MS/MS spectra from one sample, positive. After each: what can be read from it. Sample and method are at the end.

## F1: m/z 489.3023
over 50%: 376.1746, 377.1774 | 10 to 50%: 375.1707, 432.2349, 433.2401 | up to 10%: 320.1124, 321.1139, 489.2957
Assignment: Best ion formula, uncertain: C29H44O4P+. What was isolated is the M+2 isotope of that ion. RT 15.6 min.

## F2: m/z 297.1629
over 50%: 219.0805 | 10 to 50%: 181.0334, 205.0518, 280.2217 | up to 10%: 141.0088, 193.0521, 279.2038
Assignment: The ion is C23H21+. This scan alone may not settle the call. Some main peaks are unassigned, so the spectrum may be mixed. RT 14.8 min.

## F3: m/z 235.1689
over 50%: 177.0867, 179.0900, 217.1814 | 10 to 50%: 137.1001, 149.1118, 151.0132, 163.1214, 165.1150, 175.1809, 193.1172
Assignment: Best ion formula, uncertain: C15H23O2+. This scan alone may not settle the call. Some main peaks are unassigned, so the spectrum may be mixed. RT 14.4 min.

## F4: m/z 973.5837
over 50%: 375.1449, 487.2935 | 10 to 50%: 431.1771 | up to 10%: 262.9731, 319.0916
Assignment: Best ion formula, uncertain: C58H87O8P2+. This scan alone may not settle the call. Confidence 0.82. RT 15.7 min.
Fragment ions: 431.1771 = C27H28O3P+ | 487.2935 = C22H49O7P2+

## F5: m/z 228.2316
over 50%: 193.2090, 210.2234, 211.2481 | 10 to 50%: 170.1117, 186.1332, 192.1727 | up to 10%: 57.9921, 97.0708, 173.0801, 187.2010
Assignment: Best ion formula, uncertain: C14H30NO+. This scan alone may not settle the call. RT 14.3 min.

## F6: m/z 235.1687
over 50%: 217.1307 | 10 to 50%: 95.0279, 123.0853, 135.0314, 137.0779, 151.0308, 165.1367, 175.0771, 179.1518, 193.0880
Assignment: Best ion formula, uncertain: C15H23O2+. This scan alone may not settle the call. Some main peaks are unassigned, so the spectrum may be mixed. RT 15.4 min.

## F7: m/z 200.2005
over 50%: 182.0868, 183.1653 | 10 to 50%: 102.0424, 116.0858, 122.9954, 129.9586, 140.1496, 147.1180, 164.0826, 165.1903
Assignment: Best ion formula, uncertain: C12H26NO+. This scan alone may not settle the call. RT 14.0 min.

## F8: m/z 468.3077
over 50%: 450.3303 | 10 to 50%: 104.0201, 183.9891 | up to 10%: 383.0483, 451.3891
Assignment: Best ion formula, uncertain: C22H47NO7P+. This scan alone may not settle the call. Some main peaks are unassigned, so the spectrum may be mixed. RT 14.0 min.

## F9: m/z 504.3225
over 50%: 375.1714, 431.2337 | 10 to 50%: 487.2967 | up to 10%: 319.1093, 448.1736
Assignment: Best ion formula, uncertain: C29H47NO4P+. Confidence 0.59. RT 14.8 min.
Ranked candidates for C29H43O4P [M+NH4]+: CC(C)(C)c1cc2c(c(C(C)(C)C)c1)OP(=O)(O)Oc1c(cc(C(C)(C)C)cc1C(C)(C)C)C2 (0.47) | other (0.53)
Fragment ions: 319.1093 = C17H20O4P+ | 375.1714 = C21H28O4P+ | 431.2337 = C25H36O4P+ (loss of C4H11N) | 487.2967 = C29H44O4P+ (loss of NH3)

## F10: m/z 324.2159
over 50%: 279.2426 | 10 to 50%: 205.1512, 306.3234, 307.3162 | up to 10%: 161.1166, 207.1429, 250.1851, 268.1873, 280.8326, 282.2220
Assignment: Best ion formula, uncertain: C18H30NO4+. Some main peaks are unassigned, so the spectrum may be mixed. RT 14.1 min.

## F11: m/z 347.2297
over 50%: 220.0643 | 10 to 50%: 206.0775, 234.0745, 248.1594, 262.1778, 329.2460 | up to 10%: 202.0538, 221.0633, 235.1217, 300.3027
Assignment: Best ion formula, uncertain: C18H32N2NaO3+. Another ion of the same compound would help confirm this. RT 15.0 min.

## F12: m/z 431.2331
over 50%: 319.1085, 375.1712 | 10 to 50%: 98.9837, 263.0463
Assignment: Precursor loses C4H8 to 375.1712. Ranked ion formulas (unconfirmed): C25H36O4P+ (76% of fragment height). RT 15.3 min.

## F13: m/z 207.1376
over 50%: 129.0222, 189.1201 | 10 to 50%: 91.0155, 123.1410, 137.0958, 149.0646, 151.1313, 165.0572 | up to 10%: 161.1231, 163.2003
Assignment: The ion is C13H19O2+. This scan alone may not settle the call. Some main peaks are unassigned, so the spectrum may be mixed. RT 14.8 min.

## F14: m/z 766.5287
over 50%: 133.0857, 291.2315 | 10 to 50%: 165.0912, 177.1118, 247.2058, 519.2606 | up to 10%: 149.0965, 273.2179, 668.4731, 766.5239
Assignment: Tentatively CCCCCCCCCc1ccc(OCCOCCOCCOCCOCCOCCOCCOCCOCCOCCOCCOCCO)cc1 or a related isomer (C39H72O13, [M+NH4]+). Confidence 0.52. RT 15.2 min.
Ranked candidates for C39H72O13 [M+NH4]+: CCCCCCCCCc1ccc(OCCOCCOCCOCCOCCOCCOCCOCCOCCOCCOCCOCCO)cc1 (0.36) | CCC(C)CCC(CC)c1ccc(OCCOCCOCCOCCOCCOCCOCCOCCOCCOCCOCCOCCO)cc1 (0.04) | CCCCCCC(C)(C)c1ccc(OCCOCCOCCOCCOCCOCCOCCOCCOCCOCCOCCOCCO)cc1 (0.03) | other (0.57)
Fragment ions: 133.0857 = C6H13O3+ | 149.0965 = C10H13O+ | 165.0912 = C10H13O2+ | 177.1118 = C8H17O4+ | 247.2058 = C17H27O+ | 291.2315 = C19H31O2+ | 668.4731 = C37H66NO9+ (loss of C2H10O4) | 766.5239 = C39H76NO13+ (precursor)

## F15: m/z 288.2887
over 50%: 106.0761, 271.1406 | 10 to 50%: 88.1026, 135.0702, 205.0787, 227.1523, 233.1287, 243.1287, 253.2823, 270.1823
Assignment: Best ion formula, uncertain: C17H38NO2+. RT 14.3 min.

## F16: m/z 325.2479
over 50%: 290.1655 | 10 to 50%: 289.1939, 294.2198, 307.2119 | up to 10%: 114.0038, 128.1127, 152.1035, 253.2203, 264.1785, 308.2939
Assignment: Best ion formula, uncertain: C18H33N2O3+. This scan alone may not settle the call. Some main peaks are unassigned, so the spectrum may be mixed. RT 15.5 min.

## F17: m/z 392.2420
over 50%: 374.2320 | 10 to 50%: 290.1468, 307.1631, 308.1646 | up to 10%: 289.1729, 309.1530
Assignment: Best ion formula, uncertain: C22H34NO5+. Confidence 0.68. RT 14.4 min.
Fragment ions: 308.1646 = C20H22NO2+ (loss of C2H12O3) | 374.2320 = C22H32NO4+ (loss of H2O)

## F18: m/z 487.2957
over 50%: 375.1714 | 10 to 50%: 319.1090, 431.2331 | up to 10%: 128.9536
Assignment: Tentatively CC(C)(C)c1cc2c(c(C(C)(C)C)c1)OP(=O)(O)Oc1c(cc(C(C)(C)C)cc1C(C)(C)C)C2 (C29H43O4P, [M+H]+). Likely class: Organic phosphoric acids and derivatives. Confidence 0.52. RT 14.0 min.
Ranked candidates for C29H43O4P [M+H]+: CC(C)(C)c1cc2c(c(C(C)(C)C)c1)OP(=O)(O)Oc1c(cc(C(C)(C)C)cc1C(C)(C)C)C2 (0.52) | CC(C)(C)c1ccc2c(C(C)(C)C)c1Cc1c(C(C)(C)C)ccc(c1C(C)(C)C)OP(=O)(O)O2 (0.04) | COP1(=O)Oc2c(cc(C(C)(C)C)cc2C(C)(C)C)-c2cc(C(C)(C)C)cc(C(C)(C)C)c2O1 (0.04) | CC(C)(C)c1cc2c(c(C(C)(C)C)c1)Cc1c(cc(C(C)(C)C)cc1C(C)(C)C)OP(=O)(O)O2 (0.04) | other (0.36)
Fragment ions: 319.1090 = C17H20O4P+ | 375.1714 = C21H28O4P+ | 431.2331 = C25H36O4P+ (loss of C4H8)

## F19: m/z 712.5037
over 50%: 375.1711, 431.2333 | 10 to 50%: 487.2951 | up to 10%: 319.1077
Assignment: Ranked ion formulas (unconfirmed): C43H71NO5P+ (88% of fragment height). RT 15.1 min.

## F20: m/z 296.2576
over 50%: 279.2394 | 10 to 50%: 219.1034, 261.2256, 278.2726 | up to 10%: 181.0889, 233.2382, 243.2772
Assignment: The ion is C18H34NO2+. This scan alone may not settle the call. Some main peaks are unassigned, so the spectrum may be mixed. RT 14.9 min.

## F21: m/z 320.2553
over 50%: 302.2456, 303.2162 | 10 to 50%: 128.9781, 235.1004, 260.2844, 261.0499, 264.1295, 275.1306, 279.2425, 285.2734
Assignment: The ion is C18H35NNaO2+. Another ion of the same compound would help confirm this. RT 14.1 min.

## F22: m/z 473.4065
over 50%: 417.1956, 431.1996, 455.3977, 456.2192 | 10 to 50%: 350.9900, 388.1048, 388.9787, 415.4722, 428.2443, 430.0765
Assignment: The ion is C28H54N2NaO2+. Another ion of the same compound would help confirm this. Some main peaks are unassigned, so the spectrum may be mixed. RT 14.6 min.

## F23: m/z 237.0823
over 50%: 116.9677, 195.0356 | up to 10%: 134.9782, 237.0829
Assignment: Reads as calcium adduct ion (CaC8H21O3S+). Confidence 0.93. RT 14.6 min.

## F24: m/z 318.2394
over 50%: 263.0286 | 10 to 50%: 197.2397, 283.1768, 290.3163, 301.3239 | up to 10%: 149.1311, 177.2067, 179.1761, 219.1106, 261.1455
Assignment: The ion is C18H33NNaO2+. Another ion of the same compound would help confirm this. RT 14.3 min.

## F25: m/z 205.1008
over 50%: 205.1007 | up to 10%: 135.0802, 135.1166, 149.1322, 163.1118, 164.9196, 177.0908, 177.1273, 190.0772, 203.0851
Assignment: Unknown. RT 14.9 min.

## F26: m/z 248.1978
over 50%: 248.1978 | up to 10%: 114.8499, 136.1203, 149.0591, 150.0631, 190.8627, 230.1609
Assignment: Best ion formula, uncertain: C14H27NNaO+. Another ion of the same compound would help confirm this. RT 15.6 min.

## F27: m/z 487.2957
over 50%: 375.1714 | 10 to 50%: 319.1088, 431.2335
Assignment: Tentatively CC(C)(C)c1cc2c(c(C(C)(C)C)c1)OP(=O)(O)Oc1c(cc(C(C)(C)C)cc1C(C)(C)C)C2 (C29H43O4P, [M+H]+). Likely class: Organic phosphoric acids and derivatives. Confidence 0.54. RT 15.1 min.
Ranked candidates for C29H43O4P [M+H]+: CC(C)(C)c1cc2c(c(C(C)(C)C)c1)OP(=O)(O)Oc1c(cc(C(C)(C)C)cc1C(C)(C)C)C2 (0.54) | CC(C)(C)c1ccc2c(C(C)(C)C)c1Cc1c(C(C)(C)C)ccc(c1C(C)(C)C)OP(=O)(O)O2 (0.04) | COP1(=O)Oc2c(cc(C(C)(C)C)cc2C(C)(C)C)-c2cc(C(C)(C)C)cc(C(C)(C)C)c2O1 (0.04) | CC(C)(C)c1cc2c(c(C(C)(C)C)c1)Cc1c(cc(C(C)(C)C)cc1C(C)(C)C)OP(=O)(O)O2 (0.04) | other (0.34)
Fragment ions: 319.1088 = C17H20O4P+ | 375.1714 = C21H28O4P+ | 431.2335 = C25H36O4P+ (loss of C4H8)

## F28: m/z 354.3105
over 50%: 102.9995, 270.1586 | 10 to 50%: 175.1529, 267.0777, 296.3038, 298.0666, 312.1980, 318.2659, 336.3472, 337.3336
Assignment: Reads as siloxane background ion. This scan alone may not settle the call. Confidence 0.93. RT 14.6 min.

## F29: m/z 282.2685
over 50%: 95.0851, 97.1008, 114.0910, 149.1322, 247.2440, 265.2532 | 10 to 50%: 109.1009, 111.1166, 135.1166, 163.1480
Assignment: Unknown. RT 13.9 min.

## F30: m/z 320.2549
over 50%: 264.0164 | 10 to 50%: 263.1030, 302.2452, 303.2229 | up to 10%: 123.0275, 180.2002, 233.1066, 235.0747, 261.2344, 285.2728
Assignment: Best ion formula, uncertain: C18H35NNaO2+. Another ion of the same compound would help confirm this. RT 15.3 min.

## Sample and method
Organism: Homo sapiens
Acquired on: LTQ Orbitrap Velos
Preparation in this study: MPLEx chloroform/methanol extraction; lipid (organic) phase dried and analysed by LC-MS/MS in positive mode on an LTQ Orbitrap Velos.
Treatment: MERS-CoV delta16 mutant infection
Time: 7 hours
Material: Calu-3 2B4 cells
Method: lipidomics, positive mode
Project: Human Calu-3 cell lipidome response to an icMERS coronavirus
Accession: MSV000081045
